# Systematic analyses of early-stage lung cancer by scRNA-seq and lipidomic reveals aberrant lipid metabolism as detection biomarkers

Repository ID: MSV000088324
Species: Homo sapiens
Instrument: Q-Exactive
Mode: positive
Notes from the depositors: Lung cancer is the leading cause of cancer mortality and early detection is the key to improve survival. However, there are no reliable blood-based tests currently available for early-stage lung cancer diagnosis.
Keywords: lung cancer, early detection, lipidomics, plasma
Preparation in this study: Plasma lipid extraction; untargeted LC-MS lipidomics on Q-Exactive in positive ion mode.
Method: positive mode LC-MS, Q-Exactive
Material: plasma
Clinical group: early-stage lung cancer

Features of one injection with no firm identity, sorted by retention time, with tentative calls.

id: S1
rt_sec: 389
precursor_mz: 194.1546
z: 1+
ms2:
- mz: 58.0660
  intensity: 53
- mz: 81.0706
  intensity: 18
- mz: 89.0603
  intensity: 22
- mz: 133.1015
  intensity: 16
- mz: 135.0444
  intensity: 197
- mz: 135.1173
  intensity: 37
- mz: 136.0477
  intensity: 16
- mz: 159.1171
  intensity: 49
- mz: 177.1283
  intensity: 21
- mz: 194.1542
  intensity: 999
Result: C12H20NO+; most likely C12H19NO as [M+H]+. No structure assigned.

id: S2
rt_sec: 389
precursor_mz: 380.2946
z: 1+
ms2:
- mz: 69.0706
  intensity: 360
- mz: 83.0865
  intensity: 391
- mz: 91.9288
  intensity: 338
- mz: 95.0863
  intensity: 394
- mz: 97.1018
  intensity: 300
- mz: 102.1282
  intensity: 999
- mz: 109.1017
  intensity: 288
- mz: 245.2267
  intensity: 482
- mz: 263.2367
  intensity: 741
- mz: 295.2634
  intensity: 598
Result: Low-mass fragments fit 109.1017 C8H13+, 102.1282 C6H16N+, 97.1018 C7H13+, 95.0863 C7H11+, 83.0865 C6H11+, 69.0706 C5H9+. Formula candidates: C19H43NO4P+ (score 0.20, explains 91%). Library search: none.

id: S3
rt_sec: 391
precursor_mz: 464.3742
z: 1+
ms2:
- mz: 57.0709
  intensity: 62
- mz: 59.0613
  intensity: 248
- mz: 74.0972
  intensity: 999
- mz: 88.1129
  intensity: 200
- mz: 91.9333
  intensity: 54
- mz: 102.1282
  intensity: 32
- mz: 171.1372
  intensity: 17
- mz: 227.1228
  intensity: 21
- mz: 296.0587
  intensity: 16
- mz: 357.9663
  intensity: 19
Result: Best ion formula, uncertain: C28H50NO4+. A better scan would help confirm this. (p = 0.83).
Fragment ions: m/z 88.1129 C5H14N+ | m/z 74.0972 C4H12N+ | m/z 57.0709 C4H9+

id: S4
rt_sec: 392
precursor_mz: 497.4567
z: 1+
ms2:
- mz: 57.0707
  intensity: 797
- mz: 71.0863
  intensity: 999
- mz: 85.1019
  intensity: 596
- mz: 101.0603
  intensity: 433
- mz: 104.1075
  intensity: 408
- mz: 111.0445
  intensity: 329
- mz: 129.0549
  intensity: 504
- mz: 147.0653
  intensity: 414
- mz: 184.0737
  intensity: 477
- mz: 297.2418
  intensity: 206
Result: Low-mass fragments fit 104.1075 C5H14NO+, 85.1019 C6H13+, 71.0863 C5H11+, 57.0707 C4H9+. No formula scored well. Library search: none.

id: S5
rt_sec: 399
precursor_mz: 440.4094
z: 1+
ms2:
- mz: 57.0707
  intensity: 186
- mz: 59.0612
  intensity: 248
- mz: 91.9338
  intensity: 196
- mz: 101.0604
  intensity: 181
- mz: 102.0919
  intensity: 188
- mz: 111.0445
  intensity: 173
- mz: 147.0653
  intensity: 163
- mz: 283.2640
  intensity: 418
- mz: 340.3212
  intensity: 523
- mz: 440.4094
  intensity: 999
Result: C27H54NO3+; most likely C27H53NO3 as [M+H]+. No structure assigned. A better scan would help confirm this. (p = 0.90).
Fragment ions: m/z 440.4094 precursor | m/z 340.3212 C21H42NO2+ loss of C6H12O | m/z 283.2640 C18H35O2+ loss of C9H19NO | m/z 111.0445 C6H7O2+ | m/z 102.0919 C5H12NO+ | m/z 101.0604 C5H9O2+ | m/z 57.0707 C4H9+
Candidates for C27H53NO3 [M+H]+, with the chance of each: CCCCCCCCCCCCCCCC(=O)OCCN1C(C)(C)CC(O)CC1(C)C (in silico), p=18% | none of these, p=82%

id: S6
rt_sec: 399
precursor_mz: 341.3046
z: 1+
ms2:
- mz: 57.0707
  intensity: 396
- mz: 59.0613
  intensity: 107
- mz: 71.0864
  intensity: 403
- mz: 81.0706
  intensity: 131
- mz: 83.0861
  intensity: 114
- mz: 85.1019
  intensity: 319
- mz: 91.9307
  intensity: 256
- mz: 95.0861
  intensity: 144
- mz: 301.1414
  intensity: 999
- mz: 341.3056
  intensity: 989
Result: Best ion formula, uncertain: C21H41O3+. May be an in-source fragment. (p = 0.79).
Fragment ions: m/z 341.3056 precursor | m/z 95.0861 C7H11+ | m/z 85.1019 C6H13+ | m/z 83.0861 C6H11+ | m/z 81.0706 C6H9+ | m/z 71.0864 C5H11+ | m/z 57.0707 C4H9+

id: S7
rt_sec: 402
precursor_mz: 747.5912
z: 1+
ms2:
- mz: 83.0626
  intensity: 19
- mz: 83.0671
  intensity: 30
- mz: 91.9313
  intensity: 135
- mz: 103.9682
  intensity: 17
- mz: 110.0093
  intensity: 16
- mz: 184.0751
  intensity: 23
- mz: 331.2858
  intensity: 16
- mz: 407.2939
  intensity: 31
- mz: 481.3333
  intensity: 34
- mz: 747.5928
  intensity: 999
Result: Best ion formula, uncertain: C42H84O8P+. A better scan would help confirm this.

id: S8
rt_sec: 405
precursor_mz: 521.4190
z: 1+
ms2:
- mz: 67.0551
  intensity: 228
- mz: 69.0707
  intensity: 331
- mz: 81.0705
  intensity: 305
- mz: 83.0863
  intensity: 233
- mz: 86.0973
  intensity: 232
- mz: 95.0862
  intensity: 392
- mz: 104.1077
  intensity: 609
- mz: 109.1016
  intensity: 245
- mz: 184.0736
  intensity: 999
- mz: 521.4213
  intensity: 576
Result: Low-mass fragments fit 109.1016 C8H13+, 104.1077 C5H14NO+, 95.0862 C7H11+, 86.0973 C5H12N+, 83.0863 C6H11+, 81.0705 C6H9+, 69.0707 C5H9+, 67.0551 C5H7+. No formula scored well. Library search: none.
